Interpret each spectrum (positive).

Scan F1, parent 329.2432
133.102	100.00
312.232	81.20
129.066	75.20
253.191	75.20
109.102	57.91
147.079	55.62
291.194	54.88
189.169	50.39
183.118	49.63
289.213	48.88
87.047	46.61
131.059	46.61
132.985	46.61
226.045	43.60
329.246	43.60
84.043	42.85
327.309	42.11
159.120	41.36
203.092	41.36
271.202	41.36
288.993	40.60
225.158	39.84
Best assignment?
Composition C17H33N2O4+; not identified further. A better scan would help confirm this. RT 298 s.

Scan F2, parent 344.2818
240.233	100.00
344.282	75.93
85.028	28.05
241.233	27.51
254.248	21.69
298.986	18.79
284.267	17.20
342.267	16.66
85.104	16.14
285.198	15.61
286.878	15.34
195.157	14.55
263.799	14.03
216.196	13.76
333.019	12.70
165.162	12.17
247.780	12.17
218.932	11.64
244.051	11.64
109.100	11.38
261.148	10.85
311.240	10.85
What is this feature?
Ion formula probably C19H38NO4+. A better scan would help confirm this. RT 298 s.

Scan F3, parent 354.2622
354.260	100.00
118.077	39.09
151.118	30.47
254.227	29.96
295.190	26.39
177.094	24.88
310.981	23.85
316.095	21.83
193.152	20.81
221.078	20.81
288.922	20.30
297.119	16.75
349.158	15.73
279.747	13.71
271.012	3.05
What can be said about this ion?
Ion formula probably C20H36NO4+. A better scan would help confirm this. Some main peaks are unassigned, so the spectrum may be mixed. RT 298 s.

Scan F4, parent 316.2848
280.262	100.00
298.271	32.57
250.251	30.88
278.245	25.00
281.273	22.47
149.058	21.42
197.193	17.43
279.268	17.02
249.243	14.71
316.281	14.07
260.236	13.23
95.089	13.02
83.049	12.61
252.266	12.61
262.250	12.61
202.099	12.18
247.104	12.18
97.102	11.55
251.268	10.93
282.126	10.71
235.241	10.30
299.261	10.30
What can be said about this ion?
C18H38NO3+; most likely C18H37NO3 as [M+H]+. No structure assigned. Confidence 0.74. RT 299 s.
Peak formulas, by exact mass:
m/z 83.049 C5H7O+
m/z 97.102 C7H13+
m/z 235.241 C17H31+ loss of CH7NO3
m/z 250.251 C17H32N+ loss of CH6O3
m/z 280.262 C18H34NO+ loss of 2 H2O
m/z 298.271 C18H36NO2+ loss of H2O
m/z 316.281 C18H38NO3+ (precursor)
Possible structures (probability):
Prosopine, CC(O)CCCCCCCCCCC1CCC(O)C(CO)N1 as [M+H]+: 7%
FA 18:1+1O, CCCCCCCCC1OC1CCCCCCCC(=O)O as [M+NH4]+: 7%
not listed: 86%

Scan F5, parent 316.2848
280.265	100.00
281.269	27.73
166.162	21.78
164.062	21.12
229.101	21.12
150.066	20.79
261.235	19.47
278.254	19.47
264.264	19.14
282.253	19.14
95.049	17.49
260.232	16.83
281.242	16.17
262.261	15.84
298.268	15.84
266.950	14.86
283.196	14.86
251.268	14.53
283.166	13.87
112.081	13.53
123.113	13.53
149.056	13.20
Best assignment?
Ion formula probably C18H38NO3+. Some main peaks are unassigned, so the spectrum may be mixed. RT 302 s.

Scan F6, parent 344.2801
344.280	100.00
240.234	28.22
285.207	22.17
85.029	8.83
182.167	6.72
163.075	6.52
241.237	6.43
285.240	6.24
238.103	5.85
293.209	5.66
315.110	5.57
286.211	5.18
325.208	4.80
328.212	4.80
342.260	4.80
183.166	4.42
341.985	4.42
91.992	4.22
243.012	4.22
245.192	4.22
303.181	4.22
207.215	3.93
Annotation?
Ion formula probably C19H38NO4+. RT 303 s.

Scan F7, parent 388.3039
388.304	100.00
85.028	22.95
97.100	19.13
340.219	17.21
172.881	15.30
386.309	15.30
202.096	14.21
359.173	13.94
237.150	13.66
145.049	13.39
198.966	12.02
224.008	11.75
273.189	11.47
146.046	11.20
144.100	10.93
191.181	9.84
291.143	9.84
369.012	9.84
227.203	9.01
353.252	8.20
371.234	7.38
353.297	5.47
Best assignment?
Ion formula probably C21H42NO5+. A better scan would help confirm this. RT 303 s.

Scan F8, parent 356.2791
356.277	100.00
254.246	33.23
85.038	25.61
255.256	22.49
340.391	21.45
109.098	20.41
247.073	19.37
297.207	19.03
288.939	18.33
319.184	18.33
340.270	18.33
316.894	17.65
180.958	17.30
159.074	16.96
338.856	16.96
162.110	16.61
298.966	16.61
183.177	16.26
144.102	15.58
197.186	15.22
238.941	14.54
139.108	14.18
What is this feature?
Ion formula probably C20H38NO4+. Some main peaks are unassigned, so the spectrum may be mixed. RT 304 s.

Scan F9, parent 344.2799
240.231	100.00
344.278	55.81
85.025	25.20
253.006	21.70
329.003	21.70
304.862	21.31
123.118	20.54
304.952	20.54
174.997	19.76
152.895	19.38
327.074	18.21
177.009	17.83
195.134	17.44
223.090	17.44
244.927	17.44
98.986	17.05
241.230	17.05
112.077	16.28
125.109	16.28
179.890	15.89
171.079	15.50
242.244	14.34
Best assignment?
Ion formula probably C19H38NO4+. Some main peaks are unassigned, so the spectrum may be mixed. RT 305 s.

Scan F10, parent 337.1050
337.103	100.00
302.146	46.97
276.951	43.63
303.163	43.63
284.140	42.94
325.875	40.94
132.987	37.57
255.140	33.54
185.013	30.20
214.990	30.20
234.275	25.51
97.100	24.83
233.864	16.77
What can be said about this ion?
Ion formula probably C18H18NaO5+. Another ion of the same compound would help confirm this. Some main peaks are unassigned, so the spectrum may be mixed. RT 307 s.

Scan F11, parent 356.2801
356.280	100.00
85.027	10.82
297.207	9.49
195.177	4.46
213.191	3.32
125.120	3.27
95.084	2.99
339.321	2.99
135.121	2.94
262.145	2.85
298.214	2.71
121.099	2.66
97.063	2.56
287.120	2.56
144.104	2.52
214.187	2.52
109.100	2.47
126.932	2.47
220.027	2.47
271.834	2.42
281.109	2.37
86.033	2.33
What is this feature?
Ion formula probably C20H38NO4+. RT 309 s.

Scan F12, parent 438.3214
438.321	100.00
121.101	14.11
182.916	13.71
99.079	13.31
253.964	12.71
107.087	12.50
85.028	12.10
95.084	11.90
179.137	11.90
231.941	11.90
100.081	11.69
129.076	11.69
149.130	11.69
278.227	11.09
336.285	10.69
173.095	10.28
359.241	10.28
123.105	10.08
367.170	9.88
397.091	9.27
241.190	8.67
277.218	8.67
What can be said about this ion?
Ion formula probably C25H44NO5+. RT 309 s.

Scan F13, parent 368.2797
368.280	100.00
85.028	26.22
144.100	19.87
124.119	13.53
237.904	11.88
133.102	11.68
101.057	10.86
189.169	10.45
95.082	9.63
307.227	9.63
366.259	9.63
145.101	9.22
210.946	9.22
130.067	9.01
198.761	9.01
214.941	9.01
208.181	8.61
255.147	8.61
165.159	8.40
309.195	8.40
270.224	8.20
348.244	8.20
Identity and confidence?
Ion formula probably C21H38NO4+. RT 310 s.

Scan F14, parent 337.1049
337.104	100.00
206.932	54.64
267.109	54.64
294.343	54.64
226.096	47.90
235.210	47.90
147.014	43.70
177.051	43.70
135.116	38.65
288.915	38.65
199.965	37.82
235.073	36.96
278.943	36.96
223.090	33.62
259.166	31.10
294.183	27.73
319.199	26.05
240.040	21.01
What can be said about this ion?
Ion formula probably C18H18NaO5+. Another ion of the same compound would help confirm this. Some main peaks are unassigned, so the spectrum may be mixed. RT 316 s.

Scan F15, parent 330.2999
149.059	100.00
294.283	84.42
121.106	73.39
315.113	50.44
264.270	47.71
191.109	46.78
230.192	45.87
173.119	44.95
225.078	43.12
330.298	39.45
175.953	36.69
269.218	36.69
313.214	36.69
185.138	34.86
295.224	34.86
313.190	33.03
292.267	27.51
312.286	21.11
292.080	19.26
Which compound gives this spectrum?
Ion formula probably C19H40NO3+. Some main peaks are unassigned, so the spectrum may be mixed. RT 319 s.

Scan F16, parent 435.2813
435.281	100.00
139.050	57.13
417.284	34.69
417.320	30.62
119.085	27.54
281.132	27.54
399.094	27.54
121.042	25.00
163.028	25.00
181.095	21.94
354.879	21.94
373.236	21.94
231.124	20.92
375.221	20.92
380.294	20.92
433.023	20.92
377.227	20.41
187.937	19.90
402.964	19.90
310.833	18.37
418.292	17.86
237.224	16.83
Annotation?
Ion formula probably C24H39N2O5+. A better scan would help confirm this. Some main peaks are unassigned, so the spectrum may be mixed. RT 320 s.

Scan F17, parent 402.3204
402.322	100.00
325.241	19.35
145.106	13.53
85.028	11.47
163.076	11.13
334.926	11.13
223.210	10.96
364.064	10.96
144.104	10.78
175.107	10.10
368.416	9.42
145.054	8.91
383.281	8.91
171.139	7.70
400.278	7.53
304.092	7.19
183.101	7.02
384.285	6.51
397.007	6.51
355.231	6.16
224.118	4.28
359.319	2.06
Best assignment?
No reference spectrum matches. No formula scored well. Small ions: 171.139 C10H19O2+, 85.028 C4H5O2+. RT 322 s.

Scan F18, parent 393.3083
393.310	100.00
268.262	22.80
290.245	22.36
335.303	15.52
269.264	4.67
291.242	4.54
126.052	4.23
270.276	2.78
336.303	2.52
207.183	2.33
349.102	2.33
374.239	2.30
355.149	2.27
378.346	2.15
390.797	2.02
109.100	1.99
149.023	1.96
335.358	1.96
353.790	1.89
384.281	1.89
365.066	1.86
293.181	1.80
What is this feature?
Ion formula probably C21H42N2NaO3+. Confidence 0.51. RT 323 s.
Peak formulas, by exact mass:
m/z 126.052 C4H9NNaO2+
m/z 207.183 C11H24N2Na+
m/z 268.262 C17H34NO+
m/z 270.276 C17H36NO+
m/z 293.181 C14H26N2NaO3+
m/z 393.310 C21H42N2NaO3+ (precursor)
Possible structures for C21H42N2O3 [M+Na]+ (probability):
Myristamidopropyl betaine, CCCCCCCCCCCCCC(=O)NCCC[N+](C)(C)CC(=O)[O-]: 47%
not listed: 53%

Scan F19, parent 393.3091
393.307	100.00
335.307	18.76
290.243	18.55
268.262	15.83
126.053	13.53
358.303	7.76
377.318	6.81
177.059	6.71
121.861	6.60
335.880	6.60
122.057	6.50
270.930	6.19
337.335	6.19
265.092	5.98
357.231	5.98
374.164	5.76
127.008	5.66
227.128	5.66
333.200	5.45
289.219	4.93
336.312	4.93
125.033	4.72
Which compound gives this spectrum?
Ion formula probably C21H42N2NaO3+. Another ion of the same compound would help confirm this. RT 324 s.

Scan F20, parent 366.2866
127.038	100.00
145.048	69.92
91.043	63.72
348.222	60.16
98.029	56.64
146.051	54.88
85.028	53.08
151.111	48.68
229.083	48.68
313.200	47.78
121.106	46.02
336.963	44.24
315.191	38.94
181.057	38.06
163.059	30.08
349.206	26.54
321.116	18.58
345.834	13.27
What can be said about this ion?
Ion formula probably C18H40NO6+. Some main peaks are unassigned, so the spectrum may be mixed. RT 325 s.

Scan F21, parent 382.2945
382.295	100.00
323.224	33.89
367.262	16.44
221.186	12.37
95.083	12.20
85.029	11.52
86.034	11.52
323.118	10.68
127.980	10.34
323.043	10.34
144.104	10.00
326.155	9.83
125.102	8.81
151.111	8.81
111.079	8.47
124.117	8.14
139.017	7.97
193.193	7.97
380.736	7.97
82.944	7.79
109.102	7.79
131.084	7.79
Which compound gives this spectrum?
Ion formula probably C22H40NO4+. RT 328 s.

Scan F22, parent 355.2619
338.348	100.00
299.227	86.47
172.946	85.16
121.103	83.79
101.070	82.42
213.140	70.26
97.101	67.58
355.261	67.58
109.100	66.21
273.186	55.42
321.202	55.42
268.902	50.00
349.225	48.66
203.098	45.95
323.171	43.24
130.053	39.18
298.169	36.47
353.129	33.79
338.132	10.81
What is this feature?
Ion formula probably C19H35N2O4+. A better scan would help confirm this. Some main peaks are unassigned, so the spectrum may be mixed. RT 329 s.

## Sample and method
Organism: Homo sapiens
Acquired on: maXis
Run details: time: week 0.5; method: C18 positive ESI, maXis Q-TOF; clinical group: healthy; treatment: personal products before study; material: skin swab, Armpit
Project: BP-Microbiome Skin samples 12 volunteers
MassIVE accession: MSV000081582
